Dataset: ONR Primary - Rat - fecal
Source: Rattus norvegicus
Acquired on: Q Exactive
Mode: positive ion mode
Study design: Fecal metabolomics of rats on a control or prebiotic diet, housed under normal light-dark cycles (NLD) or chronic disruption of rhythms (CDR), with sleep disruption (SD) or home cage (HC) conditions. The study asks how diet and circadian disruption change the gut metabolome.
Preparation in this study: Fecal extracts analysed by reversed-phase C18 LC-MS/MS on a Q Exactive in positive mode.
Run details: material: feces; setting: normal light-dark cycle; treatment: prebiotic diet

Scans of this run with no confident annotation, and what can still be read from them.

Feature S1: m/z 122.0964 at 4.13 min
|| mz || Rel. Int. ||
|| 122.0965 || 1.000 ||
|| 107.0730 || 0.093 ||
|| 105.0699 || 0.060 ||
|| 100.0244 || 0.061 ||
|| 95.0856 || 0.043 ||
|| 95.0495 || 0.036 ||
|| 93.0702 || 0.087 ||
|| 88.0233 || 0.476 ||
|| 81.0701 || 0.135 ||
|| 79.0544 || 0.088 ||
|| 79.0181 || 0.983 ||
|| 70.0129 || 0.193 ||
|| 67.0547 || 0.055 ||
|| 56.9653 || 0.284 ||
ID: The ion is C8H12N+. Much of the strong signal is not assigned to this ion.

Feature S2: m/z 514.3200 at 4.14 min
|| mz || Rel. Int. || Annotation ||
|| 514.3187 || 0.053 || precursor ||
|| 496.3116 || 0.051 || C27H46NO5S+ (loss of H2O) ||
|| 478.3021 || 0.035 ||  ||
|| 460.2880 || 0.144 || C27H42NO3S+ (loss of 3 H2O) ||
|| 337.2523 || 0.390 || C24H33O+ ||
|| 319.2435 || 0.112 || C24H31+ ||
|| 295.2424 || 0.049 ||  ||
|| 295.2108 || 0.033 ||  ||
|| 237.1641 || 0.037 ||  ||
|| 227.1445 || 0.031 ||  ||
|| 211.1492 || 0.039 ||  ||
|| 209.1332 || 0.041 || C16H17+ ||
|| 206.0847 || 0.435 || C8H16NO3S+ ||
|| 199.1489 || 0.043 || C15H19+ ||
|| 185.1333 || 0.036 ||  ||
|| 180.1032 || 0.035 ||  ||
|| 159.1174 || 0.095 || C12H15+ ||
|| 145.1021 || 0.034 ||  ||
|| 133.1013 || 0.081 || C10H13+ ||
|| 124.0428 || 1.000 || C3H10NO2S+ ||
|| 109.1015 || 0.031 ||  ||
|| 107.0856 || 0.038 ||  ||
|| 95.0859 || 0.042 || C7H11+ ||
|| 81.0704 || 0.053 || C6H9+ ||
ID: [M+H]+ of C27H47NO6S; a weak lead is CC(CCC(=O)NCCS(C)(=O)=O)C1CCC2C3C(O)CC4CC(O)CCC4(C)C3CC(O)C12C or something close to it. (p = 0.52).
Possible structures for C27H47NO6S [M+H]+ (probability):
- CC(CCC(=O)NCCS(C)(=O)=O)C1CCC2C3C(O)CC4CC(O)CCC4(C)C3CC(O)C12C (0.25)
- CC(CCC(=O)NCCS(C)(=O)=O)C1CCC2C3C(O)C(O)C4CC(O)CCC4(C)C3CCC12C (in silico) (0.06)
- none of these (0.69)

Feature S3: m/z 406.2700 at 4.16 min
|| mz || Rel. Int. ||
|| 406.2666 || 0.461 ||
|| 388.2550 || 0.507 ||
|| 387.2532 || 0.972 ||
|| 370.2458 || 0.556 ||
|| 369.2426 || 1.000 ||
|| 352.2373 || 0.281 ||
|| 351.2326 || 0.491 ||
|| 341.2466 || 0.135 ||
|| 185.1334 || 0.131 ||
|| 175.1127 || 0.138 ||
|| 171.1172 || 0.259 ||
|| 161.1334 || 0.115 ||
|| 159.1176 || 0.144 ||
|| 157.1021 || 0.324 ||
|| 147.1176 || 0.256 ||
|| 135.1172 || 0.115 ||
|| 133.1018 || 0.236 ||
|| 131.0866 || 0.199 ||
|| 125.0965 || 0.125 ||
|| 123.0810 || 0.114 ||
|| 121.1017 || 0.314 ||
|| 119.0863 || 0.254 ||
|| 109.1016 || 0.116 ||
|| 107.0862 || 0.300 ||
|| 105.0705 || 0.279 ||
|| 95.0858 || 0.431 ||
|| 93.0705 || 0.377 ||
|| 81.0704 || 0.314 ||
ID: By mass alone: 171.1172 C13H15+, 159.1176 C12H15+, 157.1021 C12H13+, 147.1176 C11H15+, 135.1172 C10H15+, 133.1018 C10H13+, 125.0965 C8H13O+, 123.0810 C8H11O+, 121.1017 C9H13+, 119.0863 C9H11+, 109.1016 C8H13+, 107.0862 C8H11+, 105.0705 C8H9+, 95.0858 C7H11+, 93.0705 C7H9+, 81.0704 C6H9+.

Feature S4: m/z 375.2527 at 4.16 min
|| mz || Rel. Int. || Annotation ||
|| 375.2568 || 1.000 || precursor ||
|| 357.2421 || 0.455 || C23H33O3+ (loss of H2O) ||
|| 357.2057 || 0.219 ||  ||
|| 356.2662 || 0.871 ||  ||
|| 350.1902 || 0.147 ||  ||
|| 339.2325 || 0.172 || C23H31O2+ (loss of 2 H2O) ||
|| 321.2233 || 0.242 ||  ||
|| 232.1333 || 0.183 ||  ||
|| 215.1437 || 0.282 || C15H19O+ ||
|| 211.1492 || 0.157 || C16H19+ ||
|| 197.1327 || 0.275 || C15H17+ ||
|| 193.1032 || 0.150 ||  ||
|| 183.1177 || 0.165 || C14H15+ ||
|| 171.1168 || 0.156 || C13H15+ ||
|| 159.1164 || 0.259 || C12H15+ ||
|| 157.1006 || 0.166 || C12H13+ ||
|| 147.1169 || 0.194 || C11H15+ ||
|| 145.1015 || 0.296 || C11H13+ ||
|| 137.0600 || 0.563 || C8H9O2+ ||
|| 131.0858 || 0.160 || C10H11+ ||
|| 121.0657 || 0.166 || C8H9O+ ||
|| 119.0859 || 0.179 || C9H11+ ||
|| 109.1014 || 0.509 || C8H13+ ||
|| 107.0856 || 0.670 || C8H11+ ||
|| 105.0701 || 0.255 || C8H9+ ||
|| 95.0858 || 0.245 || C7H11+ ||
|| 93.0699 || 0.152 || C7H9+ ||
|| 81.0703 || 0.205 || C6H9+ ||
ID: Ion C23H35O4+, likely [M+H]+ of C23H34O4; structure open. (p = 0.85).
Possible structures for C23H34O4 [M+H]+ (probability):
- Rostafuroxin, CC12CCC(O)CC1CCC1C2CCC2(C)C(O)(c3ccoc3)CCC12O (0.40)
- Calcitroate, C=C1C(=CC=C2CCCC3(C)C2CCC3C(C)CC(=O)O)CC(O)CC1O (0.13)
- CC(CC(=O)O)C1CCC2C3C(=O)CC4CC(=O)CCC4(C)C3CCC12C (0.08)
- CC12CCCCC1CCC1C2CC(O)C2(C)C(C3=CC(=O)OC3)CCC12O (0.07)
- Digitoxigenin, CC12CCC(O)CC1CCC1C2CCC2(C)C(C3=CC(=O)OC3)CCC12O (0.06)
- none of these (0.26)

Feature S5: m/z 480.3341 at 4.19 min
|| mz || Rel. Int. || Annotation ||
|| 418.2662 || 0.078 ||  ||
|| 417.2636 || 1.000 || C25H37O5+ (loss of C2H9NO) ||
|| 399.2534 || 0.793 || C25H35O4+ (loss of C2H11NO2) ||
|| 381.2425 || 0.304 || C25H33O3+ (loss of C2H13NO3) ||
|| 363.2306 || 0.113 || C25H31O2+ ||
|| 353.2526 || 0.181 ||  ||
|| 335.2396 || 0.244 ||  ||
|| 273.1493 || 0.072 ||  ||
|| 271.2054 || 0.078 || C19H27O+ ||
|| 241.1226 || 0.081 || C16H17O2+ ||
|| 227.1449 || 0.089 ||  ||
|| 209.1336 || 0.093 || C16H17+ ||
|| 169.1027 || 0.078 ||  ||
|| 161.1332 || 0.101 || C12H17+ ||
|| 159.1172 || 0.118 || C12H15+ ||
|| 157.1019 || 0.115 || C12H13+ ||
|| 147.1175 || 0.091 || C11H15+ ||
|| 145.1018 || 0.094 || C11H13+ ||
|| 133.1012 || 0.095 || C10H13+ ||
|| 126.0228 || 0.084 ||  ||
|| 121.0647 || 0.076 || C8H9O+ ||
|| 109.1015 || 0.088 || C8H13+ ||
|| 107.0860 || 0.239 || C8H11+ ||
|| 105.0698 || 0.072 || C8H9+ ||
|| 95.0861 || 0.129 || C7H11+ ||
|| 92.0533 || 0.097 ||  ||
|| 81.0706 || 0.269 || C6H9+ ||
|| 75.0266 || 0.606 ||  ||
ID: Ion C27H46NO6+, likely [M+NH4]+ of C27H42O6; structure open. (p = 0.80)

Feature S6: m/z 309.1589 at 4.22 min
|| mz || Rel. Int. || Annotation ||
|| 309.1594 || 0.046 || precursor ||
|| 291.1979 || 0.037 ||  ||
|| 291.1697 || 0.111 ||  ||
|| 183.1212 || 0.031 ||  ||
|| 166.0869 || 0.127 || C9H12NO2+ ||
|| 161.1080 || 0.079 || C10H13N2+ ||
|| 144.0809 || 1.000 || C10H10N+ ||
|| 126.0914 || 0.255 || C7H12NO+ ||
|| 107.0490 || 0.152 || C7H7O+ ||
|| 83.0859 || 0.116 || C6H11+ ||
|| 55.0548 || 0.033 ||  ||
ID: Tentative composition C19H21N2O2+. (p = 0.68)

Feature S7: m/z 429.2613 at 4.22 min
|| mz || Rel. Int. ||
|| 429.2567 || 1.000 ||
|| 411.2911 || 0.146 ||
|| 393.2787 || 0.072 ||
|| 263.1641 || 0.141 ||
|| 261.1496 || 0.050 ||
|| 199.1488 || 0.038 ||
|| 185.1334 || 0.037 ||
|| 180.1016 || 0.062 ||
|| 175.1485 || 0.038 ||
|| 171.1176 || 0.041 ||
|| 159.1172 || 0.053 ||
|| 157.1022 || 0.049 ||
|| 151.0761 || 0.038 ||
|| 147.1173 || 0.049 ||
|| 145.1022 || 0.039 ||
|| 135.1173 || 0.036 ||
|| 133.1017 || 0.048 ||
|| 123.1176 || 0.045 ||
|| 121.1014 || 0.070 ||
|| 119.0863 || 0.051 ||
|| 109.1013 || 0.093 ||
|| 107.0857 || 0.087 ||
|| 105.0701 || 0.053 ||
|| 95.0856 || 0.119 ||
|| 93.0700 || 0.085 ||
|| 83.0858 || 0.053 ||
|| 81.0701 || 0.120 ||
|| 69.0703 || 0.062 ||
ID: By mass alone: 171.1176 C13H15+, 159.1172 C12H15+, 151.0761 C9H11O2+, 147.1173 C11H15+, 135.1173 C10H15+, 133.1017 C10H13+, 123.1176 C9H15+, 121.1014 C9H13+, 119.0863 C9H11+, 109.1013 C8H13+, 107.0857 C8H11+, 105.0701 C8H9+, 95.0856 C7H11+, 93.0700 C7H9+, 83.0858 C6H11+, 81.0701 C6H9+, 69.0703 C5H9+.

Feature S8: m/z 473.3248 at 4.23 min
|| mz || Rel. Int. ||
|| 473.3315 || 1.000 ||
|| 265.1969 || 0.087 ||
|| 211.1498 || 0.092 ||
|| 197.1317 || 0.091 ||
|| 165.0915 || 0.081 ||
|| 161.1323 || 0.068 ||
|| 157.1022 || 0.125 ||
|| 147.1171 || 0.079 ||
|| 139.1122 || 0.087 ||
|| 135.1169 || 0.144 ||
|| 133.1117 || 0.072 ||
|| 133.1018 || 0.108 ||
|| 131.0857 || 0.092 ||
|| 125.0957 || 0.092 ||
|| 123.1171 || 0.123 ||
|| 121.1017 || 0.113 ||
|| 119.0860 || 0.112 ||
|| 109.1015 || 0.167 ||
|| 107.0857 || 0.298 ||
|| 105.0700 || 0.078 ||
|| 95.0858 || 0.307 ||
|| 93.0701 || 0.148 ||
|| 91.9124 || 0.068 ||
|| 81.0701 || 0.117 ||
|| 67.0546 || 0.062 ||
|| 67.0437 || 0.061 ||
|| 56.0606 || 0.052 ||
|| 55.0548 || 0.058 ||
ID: By mass alone: 165.0915 C10H13O2+, 161.1323 C12H17+, 147.1171 C11H15+, 139.1122 C9H15O+, 135.1169 C10H15+, 133.1018 C10H13+, 131.0857 C10H11+, 123.1171 C9H15+, 121.1017 C9H13+, 119.0860 C9H11+, 109.1015 C8H13+, 107.0857 C8H11+, 105.0700 C8H9+, 95.0858 C7H11+, 93.0701 C7H9+, 81.0701 C6H9+, 67.0546 C5H7+, 55.0548 C4H7+.

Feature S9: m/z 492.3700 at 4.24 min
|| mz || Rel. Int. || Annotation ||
|| 447.3112 || 0.216 || C27H43O5+ (loss of C2H7N) ||
|| 430.3015 || 0.085 ||  ||
|| 429.3007 || 1.000 || C27H41O4+ (loss of C2H9NO) ||
|| 414.8860 || 0.065 ||  ||
|| 411.2895 || 0.084 || C27H39O3+ (loss of C2H11NO2) ||
|| 263.1641 || 0.091 || C16H23O3+ ||
|| 195.1204 || 0.055 ||  ||
|| 159.1176 || 0.098 || C12H15+ ||
|| 149.0968 || 0.069 || C10H13O+ ||
|| 133.1014 || 0.054 || C10H13+ ||
|| 123.1169 || 0.069 || C9H15+ ||
|| 121.1009 || 0.086 || C9H13+ ||
|| 109.1015 || 0.067 || C8H13+ ||
|| 107.0854 || 0.060 || C8H11+ ||
|| 105.0699 || 0.067 || C8H9+ ||
|| 95.0854 || 0.196 || C7H11+ ||
|| 93.0697 || 0.076 || C7H9+ ||
|| 85.0648 || 0.058 || C5H9O+ ||
|| 81.0702 || 0.125 || C6H9+ ||
|| 79.0050 || 0.061 ||  ||
|| 75.9848 || 0.043 ||  ||
|| 69.0705 || 0.057 || C5H9+ ||
|| 60.0240 || 0.043 ||  ||
ID: Tentative composition C29H50NO5+. This scan alone may not settle the call. (p = 0.82)

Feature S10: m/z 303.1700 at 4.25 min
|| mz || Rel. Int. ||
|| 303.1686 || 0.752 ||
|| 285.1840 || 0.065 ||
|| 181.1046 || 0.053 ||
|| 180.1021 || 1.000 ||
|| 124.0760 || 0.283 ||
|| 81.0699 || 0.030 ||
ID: Formula candidates: C17H23N2O3+ 0.58. Top candidate: [M+H]+ of C17H22N2O3. Under C17H23N2O3+: fragment formulas: 180.1021 C10H14NO2+, 124.0760 C7H10NO+.

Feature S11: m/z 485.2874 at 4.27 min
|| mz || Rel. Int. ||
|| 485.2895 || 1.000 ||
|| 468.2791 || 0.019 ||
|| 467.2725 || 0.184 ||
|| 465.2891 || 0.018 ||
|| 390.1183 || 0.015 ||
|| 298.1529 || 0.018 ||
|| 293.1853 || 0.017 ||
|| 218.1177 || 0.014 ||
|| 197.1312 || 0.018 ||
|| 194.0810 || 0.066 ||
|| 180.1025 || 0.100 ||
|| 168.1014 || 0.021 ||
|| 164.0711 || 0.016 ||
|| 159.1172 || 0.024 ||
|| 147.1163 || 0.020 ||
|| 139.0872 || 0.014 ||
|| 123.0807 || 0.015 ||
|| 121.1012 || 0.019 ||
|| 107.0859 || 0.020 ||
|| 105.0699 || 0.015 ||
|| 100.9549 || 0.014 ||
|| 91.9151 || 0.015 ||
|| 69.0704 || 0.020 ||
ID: Tentative composition C27H42NaO6+. This scan alone may not settle the call.

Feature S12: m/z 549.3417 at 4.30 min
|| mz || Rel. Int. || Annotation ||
|| 549.3411 || 0.237 || precursor ||
|| 425.2676 || 0.094 ||  ||
|| 424.2604 || 0.057 || C25H34N3O3+ ||
|| 301.1872 || 0.116 ||  ||
|| 300.1830 || 1.000 || C18H24N2O2+• ||
|| 299.1753 || 0.391 || C18H23N2O2+ ||
|| 227.1546 || 0.031 ||  ||
ID: Tentative composition C32H45N4O4+. This scan alone may not settle the call. (p = 0.77)

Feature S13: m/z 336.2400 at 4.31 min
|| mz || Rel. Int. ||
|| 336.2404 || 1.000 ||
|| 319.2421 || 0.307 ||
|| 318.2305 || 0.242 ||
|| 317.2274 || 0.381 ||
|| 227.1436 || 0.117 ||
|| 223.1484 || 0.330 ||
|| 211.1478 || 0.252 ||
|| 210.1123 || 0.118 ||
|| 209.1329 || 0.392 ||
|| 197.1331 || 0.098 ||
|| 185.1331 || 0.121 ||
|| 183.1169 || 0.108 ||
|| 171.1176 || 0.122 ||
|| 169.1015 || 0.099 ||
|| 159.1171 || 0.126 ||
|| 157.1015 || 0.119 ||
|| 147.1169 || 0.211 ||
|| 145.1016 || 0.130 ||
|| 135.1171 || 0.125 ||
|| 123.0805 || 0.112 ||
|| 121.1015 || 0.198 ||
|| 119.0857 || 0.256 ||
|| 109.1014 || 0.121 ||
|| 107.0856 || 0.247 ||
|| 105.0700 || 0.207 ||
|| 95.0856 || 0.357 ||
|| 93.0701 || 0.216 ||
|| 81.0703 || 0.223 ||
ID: The ion is C24H31O+. The selected precursor is its M+1 isotope peak. (p = 0.90)

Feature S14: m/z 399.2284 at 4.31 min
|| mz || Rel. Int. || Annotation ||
|| 294.1898 || 0.033 ||  ||
|| 293.1860 || 0.391 || C16H25N2O3+ ||
|| 275.1753 || 0.134 || C16H23N2O2+ ||
|| 274.1440 || 0.147 || C16H20NO3+ ||
|| 169.1052 || 0.047 ||  ||
|| 168.1021 || 1.000 || C9H14NO2+ ||
|| 150.0912 || 0.113 || C9H12NO+ ||
|| 145.1012 || 0.036 ||  ||
|| 126.0919 || 0.044 || C7H12NO+ ||
|| 121.1015 || 0.051 || C9H13+ ||
|| 119.0857 || 0.042 || C9H11+ ||
|| 109.1014 || 0.053 || C8H13+ ||
|| 108.0809 || 0.144 || C7H10N+ ||
|| 107.0856 || 0.035 ||  ||
|| 107.0493 || 0.316 || C7H7O+ ||
|| 105.0699 || 0.031 ||  ||
|| 95.0857 || 0.057 || C7H11+ ||
|| 81.0704 || 0.032 ||  ||
ID: Ion C23H31N2O4+, likely [M+H]+ of C23H30N2O4; structure open. (p = 0.83)

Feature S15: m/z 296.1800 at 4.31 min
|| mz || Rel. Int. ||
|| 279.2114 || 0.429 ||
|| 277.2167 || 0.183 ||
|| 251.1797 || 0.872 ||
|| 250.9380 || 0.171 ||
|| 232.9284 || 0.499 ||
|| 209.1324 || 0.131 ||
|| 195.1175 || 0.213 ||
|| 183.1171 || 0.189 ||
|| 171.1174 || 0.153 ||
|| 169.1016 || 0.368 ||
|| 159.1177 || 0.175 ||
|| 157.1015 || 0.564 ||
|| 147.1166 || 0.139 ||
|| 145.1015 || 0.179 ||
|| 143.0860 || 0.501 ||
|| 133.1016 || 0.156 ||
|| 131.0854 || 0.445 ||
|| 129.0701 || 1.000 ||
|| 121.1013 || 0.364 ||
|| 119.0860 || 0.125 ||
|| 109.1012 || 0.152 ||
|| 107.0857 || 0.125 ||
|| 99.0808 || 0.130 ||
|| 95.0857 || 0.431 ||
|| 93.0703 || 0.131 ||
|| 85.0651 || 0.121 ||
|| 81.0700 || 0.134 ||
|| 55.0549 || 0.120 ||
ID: Formula candidates: C20H23FN+ 0.13. By mass alone: 159.1177 C12H15+, 147.1166 C11H15+, 145.1015 C11H13+, 133.1016 C10H13+, 131.0854 C10H11+, 121.1013 C9H13+, 119.0860 C9H11+, 109.1012 C8H13+, 107.0857 C8H11+, 99.0808 C6H11O+, 95.0857 C7H11+, 93.0703 C7H9+, 85.0651 C5H9O+, 81.0700 C6H9+, 55.0549 C4H7+.
